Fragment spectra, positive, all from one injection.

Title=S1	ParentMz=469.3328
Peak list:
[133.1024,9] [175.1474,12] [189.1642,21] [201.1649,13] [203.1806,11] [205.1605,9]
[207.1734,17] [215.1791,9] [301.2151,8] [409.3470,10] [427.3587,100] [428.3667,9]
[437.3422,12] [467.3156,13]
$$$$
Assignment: Tentative composition C30H45O4+. Much of the strong signal is not assigned to this ion. Observed at 443 s.

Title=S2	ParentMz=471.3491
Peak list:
[105.0709,29][C8H9+] [119.0858,41][C9H11+] [135.1172,27][C10H15+] [175.1490,100][C13H19+] [177.1646,69][C13H21+] [189.1638,89][C14H21+]
[191.1810,53][C14H23+] [215.1808,23][C16H23+] [233.1919,25][C16H25O+] [235.1698,33][C15H23O2+] [425.3449,32][C29H45O2+ (CH2O2 lost)] [427.3583,40][C29H47O2+ (CO2 lost)]
[468.3541,77] [469.3571,23]
$$$$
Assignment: Ion C30H47O4+, likely [M+H]+ of C30H46O4; structure open. Observed at 467 s.

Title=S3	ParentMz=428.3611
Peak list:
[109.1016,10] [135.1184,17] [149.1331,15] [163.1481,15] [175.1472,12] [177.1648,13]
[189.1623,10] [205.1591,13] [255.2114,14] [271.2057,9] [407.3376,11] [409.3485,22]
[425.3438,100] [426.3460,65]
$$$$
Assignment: Tentative composition C29H47O2+. What was isolated is the M+1 isotope of that ion. Observed at 473 s.

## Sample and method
Source given for the study: food metagenome
Mass spectrometer: maXis
Sample: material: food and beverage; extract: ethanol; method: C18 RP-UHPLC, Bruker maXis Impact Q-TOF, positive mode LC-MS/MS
Title: Global Foodomics dataset 3500
